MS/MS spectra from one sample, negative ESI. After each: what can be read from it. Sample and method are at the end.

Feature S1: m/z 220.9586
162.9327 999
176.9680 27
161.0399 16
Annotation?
Best ion formula, uncertain: C8H5Cl2O3-. The selected precursor is its M+2 isotope peak. Eluted at 227 s. Collision energy 35.

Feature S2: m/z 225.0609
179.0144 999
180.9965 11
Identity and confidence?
Best ion formula, uncertain: C7H13O8-. This scan alone may not settle the call. Some main peaks are unassigned, so the spectrum may be mixed. Eluted at 223 s. Collision energy 35.

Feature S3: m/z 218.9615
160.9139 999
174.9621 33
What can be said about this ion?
Best ion formula, uncertain: C8H5Cl2O3-. This scan alone may not settle the call. Some main peaks are unassigned, so the spectrum may be mixed. Eluted at 223 s. Collision energy 35.

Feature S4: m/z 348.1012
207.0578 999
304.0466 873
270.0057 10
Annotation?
Tentatively Ampicillin, CC1(C)SC2C(NC(=O)C(N)c3ccccc3)C(=O)N2C1C(=O)O or a related isomer (C16H19N3O4S, [M-H]-). Confidence 0.64. Eluted at 214 s. Collision energy 35.
Chance of each structure for C16H19N3O4S [M-H]-: Ampicillin, CC1(C)SC2C(NC(=O)C(N)c3ccccc3)C(=O)N2C1C(=O)O 32%; Penicillin T, CC1(C)SC2C(NC(=O)Cc3ccc(N)cc3)C(=O)N2C1C(=O)O 4%; other 64%

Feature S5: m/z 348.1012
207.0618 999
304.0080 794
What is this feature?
Best ion formula, uncertain: C16H18N3O4S-. This scan alone may not settle the call. Eluted at 215 s. Collision energy 35.

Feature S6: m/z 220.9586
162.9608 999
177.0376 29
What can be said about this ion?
Ion formula C8H5Cl2O3-; adduct and structure open. The selected precursor is its M+2 isotope peak. Eluted at 220 s. Collision energy 35.

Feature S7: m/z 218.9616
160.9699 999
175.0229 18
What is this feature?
Best ion formula, uncertain: C8H5Cl2O3-. Some main peaks are unassigned, so the spectrum may be mixed. Eluted at 216 s. Collision energy 35.

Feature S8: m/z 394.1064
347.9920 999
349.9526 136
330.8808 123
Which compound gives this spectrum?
Best ion formula, uncertain: C17H20N3O6S-. Another ion of the same compound would help confirm this. Some main peaks are unassigned, so the spectrum may be mixed. Eluted at 224 s. Collision energy 35.

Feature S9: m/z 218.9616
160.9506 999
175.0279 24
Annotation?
Best ion formula, uncertain: C8H5Cl2O3-. Some main peaks are unassigned, so the spectrum may be mixed. Eluted at 221 s. Collision energy 35.

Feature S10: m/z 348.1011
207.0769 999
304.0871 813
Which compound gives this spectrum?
Tentatively Ampicillin, CC1(C)SC2C(NC(=O)C(N)c3ccccc3)C(=O)N2C1C(=O)O or a related isomer (C16H19N3O4S, [M-H]-). This scan alone may not settle the call. Confidence 0.56. Eluted at 224 s. Collision energy 35.
Chance of each structure for C16H19N3O4S [M-H]-: Ampicillin, CC1(C)SC2C(NC(=O)C(N)c3ccccc3)C(=O)N2C1C(=O)O 56%; CC1(C)SC2CN(NC(=O)Cc3ccccc3)C(=O)N2C1C(=O)O 6%; Penicillin T, CC1(C)SC2C(NC(=O)Cc3ccc(N)cc3)C(=O)N2C1C(=O)O 6%; cephradine, CC1=C(C(=O)O)N2C(=O)C(NC(=O)C(N)C3=CCC=CC3)C2SC1 4%; other 28%
Annotated peaks: 207.0769 = C10H11N2O3-

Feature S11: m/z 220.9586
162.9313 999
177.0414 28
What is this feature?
Best ion formula, uncertain: C8H5Cl2O3-. The selected precursor is its M+2 isotope peak. Eluted at 228 s. Collision energy 35.

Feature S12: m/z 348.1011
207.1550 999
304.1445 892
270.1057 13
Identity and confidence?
Best ion formula, uncertain: C16H18N3O4S-. This scan alone may not settle the call. Some main peaks are unassigned, so the spectrum may be mixed. Eluted at 219 s. Collision energy 35.

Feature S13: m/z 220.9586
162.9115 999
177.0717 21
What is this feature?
Best ion formula, uncertain: C8H5Cl2O3-. The selected precursor is its M+2 isotope peak. Eluted at 225 s. Collision energy 35.

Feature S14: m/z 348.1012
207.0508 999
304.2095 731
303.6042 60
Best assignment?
Best ion formula, uncertain: C16H18N3O4S-. This scan alone may not settle the call. Some main peaks are unassigned, so the spectrum may be mixed. Eluted at 228 s. Collision energy 35.

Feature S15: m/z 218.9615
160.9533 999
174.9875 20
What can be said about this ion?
Ion formula C8H5Cl2O3-; adduct and structure open. This scan alone may not settle the call. Some main peaks are unassigned, so the spectrum may be mixed. Eluted at 219 s. Collision energy 35.

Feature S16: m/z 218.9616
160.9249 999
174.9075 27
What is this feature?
Best ion formula, uncertain: C8H5Cl2O3-. This scan alone may not settle the call. Some main peaks are unassigned, so the spectrum may be mixed. Eluted at 214 s. Collision energy 35.

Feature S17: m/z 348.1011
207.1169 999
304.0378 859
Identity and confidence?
Best ion formula, uncertain: C16H18N3O4S-. This scan alone may not settle the call. Some main peaks are unassigned, so the spectrum may be mixed. Eluted at 226 s. Collision energy 35.

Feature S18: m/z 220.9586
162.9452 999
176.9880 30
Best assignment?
Ion formula C8H5Cl2O3-; adduct and structure open. The selected precursor is its M+2 isotope peak. Eluted at 218 s. Collision energy 35.

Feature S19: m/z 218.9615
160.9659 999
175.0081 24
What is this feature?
Best ion formula, uncertain: C8H5Cl2O3-. Some main peaks are unassigned, so the spectrum may be mixed. Eluted at 217 s. Collision energy 35.

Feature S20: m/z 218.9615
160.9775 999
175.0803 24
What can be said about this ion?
Best ion formula, uncertain: C8H5Cl2O3-. Some main peaks are unassigned, so the spectrum may be mixed. Eluted at 225 s. Collision energy 35.

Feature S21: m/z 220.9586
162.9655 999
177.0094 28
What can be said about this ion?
Best ion formula, uncertain: C8H5Cl2O3-. The selected precursor is its M+2 isotope peak. Eluted at 221 s. Collision energy 35.

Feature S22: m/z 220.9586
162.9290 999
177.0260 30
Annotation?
Ion formula C8H5Cl2O3-; adduct and structure open. The selected precursor is its M+2 isotope peak. Eluted at 214 s. Collision energy 35.

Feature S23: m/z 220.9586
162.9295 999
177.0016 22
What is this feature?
Best ion formula, uncertain: C8H5Cl2O3-. The selected precursor is its M+2 isotope peak. Eluted at 223 s. Collision energy 35.

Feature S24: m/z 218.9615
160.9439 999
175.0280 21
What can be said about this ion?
Best ion formula, uncertain: C8H5Cl2O3-. Some main peaks are unassigned, so the spectrum may be mixed. Eluted at 226 s. Collision energy 35.

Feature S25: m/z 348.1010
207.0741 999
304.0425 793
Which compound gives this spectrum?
Tentatively Ampicillin, CC1(C)SC2C(NC(=O)C(N)c3ccccc3)C(=O)N2C1C(=O)O or a related isomer (C16H19N3O4S, [M-H]-). This scan alone may not settle the call. Confidence 0.56. Eluted at 223 s. Collision energy 35.
Chance of each structure for C16H19N3O4S [M-H]-: Ampicillin, CC1(C)SC2C(NC(=O)C(N)c3ccccc3)C(=O)N2C1C(=O)O 56%; CC1(C)SC2CN(NC(=O)Cc3ccccc3)C(=O)N2C1C(=O)O 6%; Penicillin T, CC1(C)SC2C(NC(=O)Cc3ccc(N)cc3)C(=O)N2C1C(=O)O 6%; cephradine, CC1=C(C(=O)O)N2C(=O)C(NC(=O)C(N)C3=CCC=CC3)C2SC1 4%; other 28%
Annotated peaks: 304.0425 = C13H10N3O4S-

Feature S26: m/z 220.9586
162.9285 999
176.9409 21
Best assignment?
Ion formula C8H5Cl2O3-; adduct and structure open. The selected precursor is its M+2 isotope peak. Eluted at 216 s. Collision energy 35.

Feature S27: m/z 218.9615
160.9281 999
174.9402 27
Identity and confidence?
Best ion formula, uncertain: C8H5Cl2O3-. This scan alone may not settle the call. Some main peaks are unassigned, so the spectrum may be mixed. Eluted at 228 s. Collision energy 35.

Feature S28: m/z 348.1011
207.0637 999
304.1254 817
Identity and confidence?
Tentatively Ampicillin, CC1(C)SC2C(NC(=O)C(N)c3ccccc3)C(=O)N2C1C(=O)O or a related isomer (C16H19N3O4S, [M-H]-). Confidence 0.60. Eluted at 217 s. Collision energy 35.
Chance of each structure for C16H19N3O4S [M-H]-: Ampicillin, CC1(C)SC2C(NC(=O)C(N)c3ccccc3)C(=O)N2C1C(=O)O 60%; CC1(C)SC2CN(NC(=O)Cc3ccccc3)C(=O)N2C1C(=O)O 7%; Penicillin T, CC1(C)SC2C(NC(=O)Cc3ccc(N)cc3)C(=O)N2C1C(=O)O 7%; cephradine, CC1=C(C(=O)O)N2C(=O)C(NC(=O)C(N)C3=CCC=CC3)C2SC1 5%; other 21%

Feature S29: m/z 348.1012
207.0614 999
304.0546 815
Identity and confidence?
Tentatively Ampicillin, CC1(C)SC2C(NC(=O)C(N)c3ccccc3)C(=O)N2C1C(=O)O or a related isomer (C16H19N3O4S, [M-H]-). This scan alone may not settle the call. Confidence 0.68. Eluted at 221 s. Collision energy 35.
Chance of each structure for C16H19N3O4S [M-H]-: Ampicillin, CC1(C)SC2C(NC(=O)C(N)c3ccccc3)C(=O)N2C1C(=O)O 68%; Penicillin T, CC1(C)SC2C(NC(=O)Cc3ccc(N)cc3)C(=O)N2C1C(=O)O 3%; other 29%
Annotated peaks: 207.0614 = C10H11N2OS-

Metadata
Listed for the study as a whole: Jatropha curcas, blank sample
MS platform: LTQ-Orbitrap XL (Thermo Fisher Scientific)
Sample: isolate: KDRI2022_SE15_JC0003; tissue: fruit; dev stage: stage 3
Dataset: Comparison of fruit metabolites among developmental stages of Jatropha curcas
